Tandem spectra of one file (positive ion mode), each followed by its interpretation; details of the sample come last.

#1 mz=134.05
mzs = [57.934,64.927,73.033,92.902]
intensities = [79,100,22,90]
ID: Likely inorganic or metal-containing ion. This scan alone may not settle the call. Eluted at 806 s.

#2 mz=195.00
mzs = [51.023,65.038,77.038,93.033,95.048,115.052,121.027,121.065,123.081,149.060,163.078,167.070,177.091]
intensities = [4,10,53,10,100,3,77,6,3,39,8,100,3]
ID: Not annotated. Eluted at 808 s.

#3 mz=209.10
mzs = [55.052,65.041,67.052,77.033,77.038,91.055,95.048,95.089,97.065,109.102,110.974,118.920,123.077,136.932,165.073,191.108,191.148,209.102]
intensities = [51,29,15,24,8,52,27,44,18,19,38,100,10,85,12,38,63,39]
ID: Likely inorganic or metal-containing ion. This scan alone may not settle the call. Eluted at 805 s.

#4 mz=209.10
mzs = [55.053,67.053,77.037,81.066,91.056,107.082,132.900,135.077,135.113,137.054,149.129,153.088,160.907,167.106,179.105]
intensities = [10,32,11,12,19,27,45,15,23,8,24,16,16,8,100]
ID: Likely inorganic or metal-containing ion. This scan alone may not settle the call. Eluted at 808 s.

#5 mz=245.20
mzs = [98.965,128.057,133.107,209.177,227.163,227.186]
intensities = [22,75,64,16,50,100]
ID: Likely inorganic or metal-containing ion. This scan alone may not settle the call. Eluted at 805 s.

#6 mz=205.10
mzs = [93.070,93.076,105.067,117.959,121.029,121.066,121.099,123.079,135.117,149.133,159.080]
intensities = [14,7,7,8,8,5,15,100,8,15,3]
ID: No annotation. Eluted at 805 s.

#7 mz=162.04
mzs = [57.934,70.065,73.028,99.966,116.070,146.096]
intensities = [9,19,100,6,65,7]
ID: By mass alone: 73.028 C3H5O2+. Eluted at 806 s.

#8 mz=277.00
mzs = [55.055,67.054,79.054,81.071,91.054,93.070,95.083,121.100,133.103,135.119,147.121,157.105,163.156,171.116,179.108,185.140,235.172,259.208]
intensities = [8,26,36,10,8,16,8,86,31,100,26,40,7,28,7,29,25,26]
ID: By mass alone: 93.070 C7H9+, 91.054 C7H7+, 79.054 C6H7+, 67.054 C5H7+. Eluted at 805 s.

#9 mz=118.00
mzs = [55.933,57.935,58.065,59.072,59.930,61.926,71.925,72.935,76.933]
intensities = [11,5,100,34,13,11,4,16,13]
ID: Likely inorganic or metal-containing ion. This scan alone may not settle the call. Eluted at 807 s.

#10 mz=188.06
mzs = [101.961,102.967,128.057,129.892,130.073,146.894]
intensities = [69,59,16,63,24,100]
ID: Likely inorganic or metal-containing ion. Eluted at 803 s.

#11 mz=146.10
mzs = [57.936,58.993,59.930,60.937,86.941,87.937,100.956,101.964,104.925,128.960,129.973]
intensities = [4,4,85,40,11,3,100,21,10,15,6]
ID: Likely inorganic or metal-containing ion. Eluted at 807 s.

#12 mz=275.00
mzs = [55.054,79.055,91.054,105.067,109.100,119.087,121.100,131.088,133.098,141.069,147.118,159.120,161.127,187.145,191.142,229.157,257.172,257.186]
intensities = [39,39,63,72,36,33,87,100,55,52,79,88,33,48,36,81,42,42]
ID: By mass alone: 55.054 C4H7+. Eluted at 805 s.

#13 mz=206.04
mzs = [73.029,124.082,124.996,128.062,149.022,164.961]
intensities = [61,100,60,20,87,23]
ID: Likely inorganic or metal-containing ion. This scan alone may not settle the call. Eluted at 804 s.

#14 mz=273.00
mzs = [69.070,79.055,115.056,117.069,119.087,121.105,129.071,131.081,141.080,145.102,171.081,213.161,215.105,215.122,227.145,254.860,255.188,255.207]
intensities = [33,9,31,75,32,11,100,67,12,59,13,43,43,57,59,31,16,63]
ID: Likely inorganic or metal-containing ion. This scan alone may not settle the call. Eluted at 805 s.

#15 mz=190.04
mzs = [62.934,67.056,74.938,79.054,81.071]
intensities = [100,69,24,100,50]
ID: Likely inorganic or metal-containing ion. This scan alone may not settle the call. Eluted at 803 s.

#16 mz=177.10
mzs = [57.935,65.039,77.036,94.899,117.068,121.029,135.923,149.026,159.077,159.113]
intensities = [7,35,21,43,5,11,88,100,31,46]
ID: By mass alone: 65.039 C5H5+. Eluted at 804 s.

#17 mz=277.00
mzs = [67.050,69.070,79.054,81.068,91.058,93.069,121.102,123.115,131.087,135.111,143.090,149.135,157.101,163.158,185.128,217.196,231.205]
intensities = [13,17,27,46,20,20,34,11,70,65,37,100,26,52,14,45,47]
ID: By mass alone: 79.054 C6H7+, 69.070 C5H9+. Eluted at 807 s.

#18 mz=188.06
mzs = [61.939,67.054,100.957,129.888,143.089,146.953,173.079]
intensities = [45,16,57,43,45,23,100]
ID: Likely inorganic or metal-containing ion. This scan alone may not settle the call. Eluted at 806 s.

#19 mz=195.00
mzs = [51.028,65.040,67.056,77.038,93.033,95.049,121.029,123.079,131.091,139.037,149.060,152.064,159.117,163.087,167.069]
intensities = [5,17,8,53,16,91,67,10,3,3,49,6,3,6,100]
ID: No annotation. Eluted at 805 s.

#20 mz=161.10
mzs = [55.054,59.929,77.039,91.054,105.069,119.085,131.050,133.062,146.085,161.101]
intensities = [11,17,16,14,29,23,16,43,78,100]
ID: Unassigned. Eluted at 804 s.

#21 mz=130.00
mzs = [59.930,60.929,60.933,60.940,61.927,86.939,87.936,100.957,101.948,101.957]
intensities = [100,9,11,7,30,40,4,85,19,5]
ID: Likely inorganic or metal-containing ion. Eluted at 807 s.

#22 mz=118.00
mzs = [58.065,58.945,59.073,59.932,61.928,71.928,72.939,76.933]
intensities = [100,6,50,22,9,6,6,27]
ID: Likely inorganic or metal-containing ion. This scan alone may not settle the call. Eluted at 804 s.

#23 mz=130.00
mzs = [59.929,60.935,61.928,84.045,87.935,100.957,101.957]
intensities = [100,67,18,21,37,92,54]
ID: Likely inorganic or metal-containing ion. Eluted at 805 s.

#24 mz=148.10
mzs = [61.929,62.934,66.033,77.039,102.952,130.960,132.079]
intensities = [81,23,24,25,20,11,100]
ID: Likely inorganic or metal-containing ion. Eluted at 804 s.

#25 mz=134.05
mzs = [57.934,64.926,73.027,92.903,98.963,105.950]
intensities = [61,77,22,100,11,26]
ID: Likely inorganic or metal-containing ion. Eluted at 804 s.

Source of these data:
Species: Mus musculus
Mass spectrometer: ABI Sciex 5600 TripleTOF
Genotype: wild type
Material: serum
Treatment: none (chow diet)
This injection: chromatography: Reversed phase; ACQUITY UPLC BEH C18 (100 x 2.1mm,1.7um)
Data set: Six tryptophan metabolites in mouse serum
